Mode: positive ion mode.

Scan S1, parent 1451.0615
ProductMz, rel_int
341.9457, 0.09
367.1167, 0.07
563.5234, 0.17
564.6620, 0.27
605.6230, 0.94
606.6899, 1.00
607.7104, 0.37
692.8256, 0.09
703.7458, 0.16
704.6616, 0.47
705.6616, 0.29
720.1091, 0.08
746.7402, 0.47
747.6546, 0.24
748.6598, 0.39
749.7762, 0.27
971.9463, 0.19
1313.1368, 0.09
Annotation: Tentative composition C79H154NO17P2+. A better scan would help confirm this. Some main peaks are unassigned, so the spectrum may be mixed. tR 59.0 min.

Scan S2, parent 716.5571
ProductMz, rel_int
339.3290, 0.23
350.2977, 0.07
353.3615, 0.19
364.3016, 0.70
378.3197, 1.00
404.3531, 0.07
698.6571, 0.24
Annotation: The ion is C40H79NO7P+. A better scan would help confirm this. tR 59.1 min.

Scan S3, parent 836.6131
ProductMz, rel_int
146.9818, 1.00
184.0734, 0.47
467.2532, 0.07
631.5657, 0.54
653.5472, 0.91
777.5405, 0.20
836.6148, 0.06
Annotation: Precursor loses C3H9N to 777.5405. Ion C46H88NNaO8P+, likely [M+Na]+ of C46H88NO8P; structure open. Class: Glycerophospholipids. A better scan would help confirm this. (p = 0.82). tR 59.2 min.

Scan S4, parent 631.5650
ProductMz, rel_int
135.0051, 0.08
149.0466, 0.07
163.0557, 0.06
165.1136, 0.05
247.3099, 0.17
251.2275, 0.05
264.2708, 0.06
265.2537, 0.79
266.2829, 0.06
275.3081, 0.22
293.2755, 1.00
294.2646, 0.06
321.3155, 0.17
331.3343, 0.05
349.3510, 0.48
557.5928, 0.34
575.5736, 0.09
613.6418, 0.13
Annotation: Tentative composition C41H75O4+. tR 59.2 min.

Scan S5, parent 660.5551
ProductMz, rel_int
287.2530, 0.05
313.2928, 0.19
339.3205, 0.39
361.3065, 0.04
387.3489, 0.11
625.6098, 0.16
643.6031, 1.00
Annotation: The ion is C41H74NO5+. A better scan would help confirm this. Some main peaks are unassigned, so the spectrum may be mixed. tR 59.3 min.

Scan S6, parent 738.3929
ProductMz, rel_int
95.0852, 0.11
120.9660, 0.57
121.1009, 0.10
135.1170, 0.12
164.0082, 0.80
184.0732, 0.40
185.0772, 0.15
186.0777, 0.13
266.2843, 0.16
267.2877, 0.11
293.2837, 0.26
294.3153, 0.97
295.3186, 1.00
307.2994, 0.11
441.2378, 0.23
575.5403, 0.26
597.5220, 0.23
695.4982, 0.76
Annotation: Small ions: 135.1170 C10H15+, 121.1009 C9H13+, 95.0852 C7H11+. tR 59.5 min.

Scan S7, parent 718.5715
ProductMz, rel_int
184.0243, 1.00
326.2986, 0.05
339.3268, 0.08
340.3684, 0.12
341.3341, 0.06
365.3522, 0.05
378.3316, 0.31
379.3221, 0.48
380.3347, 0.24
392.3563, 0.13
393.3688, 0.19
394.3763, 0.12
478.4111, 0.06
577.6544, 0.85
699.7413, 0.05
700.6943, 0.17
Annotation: Tentative composition C40H81NO7P+. A better scan would help confirm this. tR 59.5 min.

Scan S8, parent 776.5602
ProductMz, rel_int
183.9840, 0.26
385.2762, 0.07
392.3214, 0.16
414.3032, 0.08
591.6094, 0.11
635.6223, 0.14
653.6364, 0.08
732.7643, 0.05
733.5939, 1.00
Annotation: Tentative composition C45H79NO7P+. A better scan would help confirm this. Some main peaks are unassigned, so the spectrum may be mixed. tR 59.6 min.

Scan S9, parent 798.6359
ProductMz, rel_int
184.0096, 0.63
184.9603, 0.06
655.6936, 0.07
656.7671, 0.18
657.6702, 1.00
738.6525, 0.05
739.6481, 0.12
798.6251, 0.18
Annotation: Tentative composition C46H89NO7P+. A better scan would help confirm this. tR 59.6 min.

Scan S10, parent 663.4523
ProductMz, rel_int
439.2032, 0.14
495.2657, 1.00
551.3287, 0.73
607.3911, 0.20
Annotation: Precursor loses C4H8 to 607.3911. Likely Tris(2,4-di-tert-butylphenyl)phosphate, CC(C)(C)c1ccc(OP(=O)(Oc2ccc(C(C)(C)C)cc2C(C)(C)C)Oc2ccc(C(C)(C)C)cc2C(C)(C)C)c(C(C)(C)C)c1 or a close isomer (C42H63O4P, [M+H]+). (p = 0.75). tR 59.7 min.
Possible structures for C42H63O4P [M+H]+ (probability): Tris(2,4-di-tert-butylphenyl)phosphate, CC(C)(C)c1ccc(OP(=O)(Oc2ccc(C(C)(C)C)cc2C(C)(C)C)Oc2ccc(C(C)(C)C)cc2C(C)(C)C)c(C(C)(C)C)c1 0.40; tris(3,5-ditert-butylphenyl) phosphate, CC(C)(C)c1cc(OP(=O)(Oc2cc(C(C)(C)C)cc(C(C)(C)C)c2)Oc2cc(C(C)(C)C)cc(C(C)(C)C)c2)cc(C(C)(C)C)c1 0.04; other 0.56

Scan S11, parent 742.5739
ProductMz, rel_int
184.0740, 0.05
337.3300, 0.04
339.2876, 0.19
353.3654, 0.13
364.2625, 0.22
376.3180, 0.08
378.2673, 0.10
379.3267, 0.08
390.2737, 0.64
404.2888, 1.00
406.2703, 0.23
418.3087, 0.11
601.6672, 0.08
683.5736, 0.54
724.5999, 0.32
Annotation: Tentative composition C42H81NO7P+. tR 59.7 min.

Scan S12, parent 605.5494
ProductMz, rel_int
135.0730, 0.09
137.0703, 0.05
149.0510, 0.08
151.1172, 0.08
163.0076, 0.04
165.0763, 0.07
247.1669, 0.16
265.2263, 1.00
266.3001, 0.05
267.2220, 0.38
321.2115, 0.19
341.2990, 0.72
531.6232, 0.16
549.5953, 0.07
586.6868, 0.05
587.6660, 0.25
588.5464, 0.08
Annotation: Tentative composition C39H73O4+. A better scan would help confirm this. tR 59.9 min.

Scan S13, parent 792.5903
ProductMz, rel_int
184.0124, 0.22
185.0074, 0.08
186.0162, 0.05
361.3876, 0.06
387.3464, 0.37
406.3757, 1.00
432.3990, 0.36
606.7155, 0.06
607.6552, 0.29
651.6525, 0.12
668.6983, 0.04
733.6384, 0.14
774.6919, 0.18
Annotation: The ion is C46H83NO7P+. A better scan would help confirm this. tR 60.1 min.

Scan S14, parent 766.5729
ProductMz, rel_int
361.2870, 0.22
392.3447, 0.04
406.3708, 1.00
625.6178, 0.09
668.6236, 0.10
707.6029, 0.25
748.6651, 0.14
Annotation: The ion is C44H81NO7P+. Class: Glycerophospholipids. A better scan would help confirm this. (p = 0.91). tR 60.1 min.

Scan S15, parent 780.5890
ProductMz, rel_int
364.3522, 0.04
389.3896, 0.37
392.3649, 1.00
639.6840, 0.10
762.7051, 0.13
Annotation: Tentative composition C45H83NO7P+. (p = 0.71). tR 60.2 min.

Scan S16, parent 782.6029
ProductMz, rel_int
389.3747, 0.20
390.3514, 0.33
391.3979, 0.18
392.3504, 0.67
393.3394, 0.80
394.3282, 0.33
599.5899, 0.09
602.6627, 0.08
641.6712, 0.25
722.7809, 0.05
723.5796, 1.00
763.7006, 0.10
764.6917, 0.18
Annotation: Tentative composition C45H85NO7P+. A better scan would help confirm this. tR 60.3 min.

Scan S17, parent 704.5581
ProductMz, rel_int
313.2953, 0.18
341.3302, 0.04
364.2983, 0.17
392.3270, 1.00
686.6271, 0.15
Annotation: [M+H]+ of PE O-34:1, C39H78NO7P. A better scan would help confirm this. (p = 0.93). tR 60.4 min.

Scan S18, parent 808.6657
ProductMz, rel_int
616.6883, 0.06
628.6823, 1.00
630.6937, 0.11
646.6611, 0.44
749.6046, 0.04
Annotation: The ion is C48H90NO8+. A better scan would help confirm this. tR 60.4 min.

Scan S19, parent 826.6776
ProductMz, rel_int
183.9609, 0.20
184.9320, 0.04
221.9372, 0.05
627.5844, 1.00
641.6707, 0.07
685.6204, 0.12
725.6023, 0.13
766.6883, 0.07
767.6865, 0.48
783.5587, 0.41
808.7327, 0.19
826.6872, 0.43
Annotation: Tentative composition C48H92NO9+. A better scan would help confirm this. tR 60.4 min.

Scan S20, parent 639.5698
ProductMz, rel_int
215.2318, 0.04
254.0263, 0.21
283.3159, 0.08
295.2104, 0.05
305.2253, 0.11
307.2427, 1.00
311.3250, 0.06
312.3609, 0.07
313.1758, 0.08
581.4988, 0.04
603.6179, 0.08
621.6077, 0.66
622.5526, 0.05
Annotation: Tentative composition C43H75O3+. tR 60.5 min.

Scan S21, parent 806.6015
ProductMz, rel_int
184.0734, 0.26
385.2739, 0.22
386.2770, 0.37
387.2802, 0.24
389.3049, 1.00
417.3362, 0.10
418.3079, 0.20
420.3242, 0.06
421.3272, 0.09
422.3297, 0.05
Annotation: Tentative composition C47H85NO7P+. (p = 0.80). tR 60.5 min.

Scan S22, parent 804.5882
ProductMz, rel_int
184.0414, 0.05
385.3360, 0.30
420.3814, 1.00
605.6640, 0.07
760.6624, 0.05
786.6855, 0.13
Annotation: The ion is C47H83NO7P+. A better scan would help confirm this. tR 60.6 min.

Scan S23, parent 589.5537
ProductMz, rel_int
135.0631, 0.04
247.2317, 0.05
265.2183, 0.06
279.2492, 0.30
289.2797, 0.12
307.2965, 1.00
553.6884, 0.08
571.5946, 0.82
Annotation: The ion is C39H73O3+. A better scan would help confirm this. tR 60.7 min.

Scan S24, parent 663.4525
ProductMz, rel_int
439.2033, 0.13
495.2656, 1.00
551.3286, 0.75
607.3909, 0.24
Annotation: Precursor loses C4H8 to 607.3909. Likely Tris(2,4-di-tert-butylphenyl)phosphate, CC(C)(C)c1ccc(OP(=O)(Oc2ccc(C(C)(C)C)cc2C(C)(C)C)Oc2ccc(C(C)(C)C)cc2C(C)(C)C)c(C(C)(C)C)c1 or a close isomer (C42H63O4P, [M+H]+). Class: Organic phosphoric acids and derivatives. (p = 0.75). tR 60.7 min.
Possible structures for C42H63O4P [M+H]+ (probability): Tris(2,4-di-tert-butylphenyl)phosphate, CC(C)(C)c1ccc(OP(=O)(Oc2ccc(C(C)(C)C)cc2C(C)(C)C)Oc2ccc(C(C)(C)C)cc2C(C)(C)C)c(C(C)(C)C)c1 0.40; tris(3,5-ditert-butylphenyl) phosphate, CC(C)(C)c1cc(OP(=O)(Oc2cc(C(C)(C)C)cc(C(C)(C)C)c2)Oc2cc(C(C)(C)C)cc(C(C)(C)C)c2)cc(C(C)(C)C)c1 0.04; other 0.56

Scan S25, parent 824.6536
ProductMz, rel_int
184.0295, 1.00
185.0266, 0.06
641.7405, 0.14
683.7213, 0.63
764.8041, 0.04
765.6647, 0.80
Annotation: Tentative composition C48H91NO7P+. A better scan would help confirm this. tR 60.8 min.

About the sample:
Organism or sample type: Homo sapiens
Instrument: LTQ Orbitrap Velos
Study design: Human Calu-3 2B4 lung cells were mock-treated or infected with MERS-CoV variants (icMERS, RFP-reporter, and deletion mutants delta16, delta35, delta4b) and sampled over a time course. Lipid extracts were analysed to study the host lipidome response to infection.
Sample: time: 0 hours; treatment: MERS-CoV delta4b mutant infection; method: lipidomics, positive mode; material: Calu-3 2B4 cells
Title: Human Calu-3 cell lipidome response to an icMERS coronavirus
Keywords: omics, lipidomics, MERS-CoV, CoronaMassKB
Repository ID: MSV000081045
